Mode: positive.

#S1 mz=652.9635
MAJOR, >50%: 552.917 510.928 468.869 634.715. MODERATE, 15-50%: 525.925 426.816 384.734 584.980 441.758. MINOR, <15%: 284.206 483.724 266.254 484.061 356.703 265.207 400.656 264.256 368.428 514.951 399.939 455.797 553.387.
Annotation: Likely inorganic or metal-containing ion. It comes off at 36.1 min.

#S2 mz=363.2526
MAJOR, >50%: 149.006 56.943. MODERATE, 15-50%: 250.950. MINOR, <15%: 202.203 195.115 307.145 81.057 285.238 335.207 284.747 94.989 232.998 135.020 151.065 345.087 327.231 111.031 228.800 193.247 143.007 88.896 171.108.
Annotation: Ion formula probably C22H35O4+. This scan alone may not settle the call. Much of the strong signal is not assigned to this ion. It comes off at 36.1 min.

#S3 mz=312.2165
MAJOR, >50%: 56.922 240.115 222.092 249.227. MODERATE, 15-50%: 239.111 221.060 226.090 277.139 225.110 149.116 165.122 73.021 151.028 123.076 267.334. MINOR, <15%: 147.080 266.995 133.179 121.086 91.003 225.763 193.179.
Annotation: Ion formula probably C17H30NO4+. This scan alone may not settle the call. Much of the strong signal is not assigned to this ion. It comes off at 36.1 min.

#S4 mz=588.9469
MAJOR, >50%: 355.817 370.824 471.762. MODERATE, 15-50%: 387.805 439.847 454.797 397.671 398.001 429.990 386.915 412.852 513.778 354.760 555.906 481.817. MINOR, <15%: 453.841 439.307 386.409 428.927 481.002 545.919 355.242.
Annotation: Likely inorganic or metal-containing ion. It comes off at 36.1 min.

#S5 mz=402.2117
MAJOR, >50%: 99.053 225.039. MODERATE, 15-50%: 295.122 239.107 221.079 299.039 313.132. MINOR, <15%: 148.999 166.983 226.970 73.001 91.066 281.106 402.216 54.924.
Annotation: Likely siloxane background ion. This scan alone may not settle the call. It comes off at 36.1 min.

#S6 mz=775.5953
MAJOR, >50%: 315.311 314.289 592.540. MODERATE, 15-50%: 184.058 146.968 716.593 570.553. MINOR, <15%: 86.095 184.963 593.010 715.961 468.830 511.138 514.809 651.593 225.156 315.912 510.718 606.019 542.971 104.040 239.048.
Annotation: Ion formula probably C42H84N2O8P+. It comes off at 36.1 min.

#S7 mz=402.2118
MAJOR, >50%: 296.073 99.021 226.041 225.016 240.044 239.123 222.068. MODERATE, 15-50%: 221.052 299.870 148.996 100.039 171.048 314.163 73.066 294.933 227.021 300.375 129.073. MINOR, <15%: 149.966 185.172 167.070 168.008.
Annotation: Likely siloxane background ion. This scan alone may not settle the call. It comes off at 36.1 min.

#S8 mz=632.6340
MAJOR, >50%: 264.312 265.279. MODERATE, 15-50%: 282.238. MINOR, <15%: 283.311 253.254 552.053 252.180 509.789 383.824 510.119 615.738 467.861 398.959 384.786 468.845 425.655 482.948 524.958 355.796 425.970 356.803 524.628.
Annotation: Ion formula probably C42H82NO2+. This scan alone may not settle the call. Much of the strong signal is not assigned to this ion. It comes off at 36.1 min.

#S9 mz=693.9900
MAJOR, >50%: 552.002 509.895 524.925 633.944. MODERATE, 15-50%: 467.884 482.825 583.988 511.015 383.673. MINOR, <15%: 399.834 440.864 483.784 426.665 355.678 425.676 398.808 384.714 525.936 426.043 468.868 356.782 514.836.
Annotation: Likely inorganic or metal-containing ion. It comes off at 36.1 min.

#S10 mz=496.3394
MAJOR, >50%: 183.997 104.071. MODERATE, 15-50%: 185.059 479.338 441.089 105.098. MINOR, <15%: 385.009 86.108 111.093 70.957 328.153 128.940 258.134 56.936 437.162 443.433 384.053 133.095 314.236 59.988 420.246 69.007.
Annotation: Ion formula probably C24H51NO7P+. It comes off at 36.1 min.

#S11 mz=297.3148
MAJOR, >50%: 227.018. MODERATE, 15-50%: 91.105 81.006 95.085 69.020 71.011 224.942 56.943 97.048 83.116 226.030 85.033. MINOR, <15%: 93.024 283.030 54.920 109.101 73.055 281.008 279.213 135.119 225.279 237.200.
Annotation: Not annotated. It comes off at 36.1 min.

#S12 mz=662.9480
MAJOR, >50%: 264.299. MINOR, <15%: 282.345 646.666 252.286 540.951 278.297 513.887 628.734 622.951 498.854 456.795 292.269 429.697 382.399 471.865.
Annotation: Likely inorganic or metal-containing ion. This scan alone may not settle the call. It comes off at 36.1 min.

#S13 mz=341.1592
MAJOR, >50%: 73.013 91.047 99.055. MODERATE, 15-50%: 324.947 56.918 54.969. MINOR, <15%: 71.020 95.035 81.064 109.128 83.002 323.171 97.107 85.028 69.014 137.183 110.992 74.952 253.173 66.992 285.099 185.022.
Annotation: No confident match or formula. It comes off at 36.0 min.

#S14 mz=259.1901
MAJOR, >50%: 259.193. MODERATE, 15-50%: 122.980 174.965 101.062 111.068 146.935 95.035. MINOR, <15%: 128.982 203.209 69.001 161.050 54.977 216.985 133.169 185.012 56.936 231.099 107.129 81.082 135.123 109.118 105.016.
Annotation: No annotation. It comes off at 36.1 min.

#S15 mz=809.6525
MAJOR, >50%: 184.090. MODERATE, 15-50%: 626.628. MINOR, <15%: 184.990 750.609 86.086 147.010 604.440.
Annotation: Ion formula probably C47H90N2O6P+. This scan alone may not settle the call. It comes off at 36.1 min.

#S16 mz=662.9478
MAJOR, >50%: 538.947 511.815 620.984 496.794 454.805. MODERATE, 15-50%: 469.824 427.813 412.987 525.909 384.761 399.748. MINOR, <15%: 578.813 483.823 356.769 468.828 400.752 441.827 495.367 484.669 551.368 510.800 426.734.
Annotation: Likely inorganic or metal-containing ion. It comes off at 36.1 min.

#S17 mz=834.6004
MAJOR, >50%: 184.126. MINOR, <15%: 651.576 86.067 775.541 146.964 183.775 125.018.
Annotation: Ion formula probably C48H85NO8P+. It comes off at 36.1 min.

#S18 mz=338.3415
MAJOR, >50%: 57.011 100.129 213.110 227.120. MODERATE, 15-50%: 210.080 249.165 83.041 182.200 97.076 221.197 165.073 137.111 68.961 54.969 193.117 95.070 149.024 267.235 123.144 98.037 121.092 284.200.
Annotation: Not annotated. It comes off at 36.0 min.

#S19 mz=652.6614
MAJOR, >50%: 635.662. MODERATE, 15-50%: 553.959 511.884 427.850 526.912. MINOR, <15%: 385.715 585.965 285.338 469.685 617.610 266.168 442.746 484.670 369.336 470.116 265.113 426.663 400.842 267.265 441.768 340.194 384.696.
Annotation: Ion formula probably C42H86NO3+. This scan alone may not settle the call. Much of the strong signal is not assigned to this ion. It comes off at 36.0 min.

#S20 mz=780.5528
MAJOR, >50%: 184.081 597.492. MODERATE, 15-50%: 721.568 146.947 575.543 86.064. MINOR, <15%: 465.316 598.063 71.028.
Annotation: Ion formula probably C44H79NO8P+. This scan alone may not settle the call. It comes off at 36.1 min.

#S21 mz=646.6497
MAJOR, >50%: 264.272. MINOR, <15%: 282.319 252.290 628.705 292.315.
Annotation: Ion formula probably C43H84NO2+. Much of the strong signal is not assigned to this ion. It comes off at 36.1 min.

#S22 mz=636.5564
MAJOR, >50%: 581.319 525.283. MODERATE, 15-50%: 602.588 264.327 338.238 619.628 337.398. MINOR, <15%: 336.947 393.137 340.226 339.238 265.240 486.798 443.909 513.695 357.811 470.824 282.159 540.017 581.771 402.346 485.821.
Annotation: Ion formula probably C39H74NO5+. This scan alone may not settle the call. Much of the strong signal is not assigned to this ion. It comes off at 36.1 min.

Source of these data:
Organism or sample type: Homo sapiens
Instrument: Orbitrap Eclipse
Method: MS/MS in quadrupole linear ion trap
Material: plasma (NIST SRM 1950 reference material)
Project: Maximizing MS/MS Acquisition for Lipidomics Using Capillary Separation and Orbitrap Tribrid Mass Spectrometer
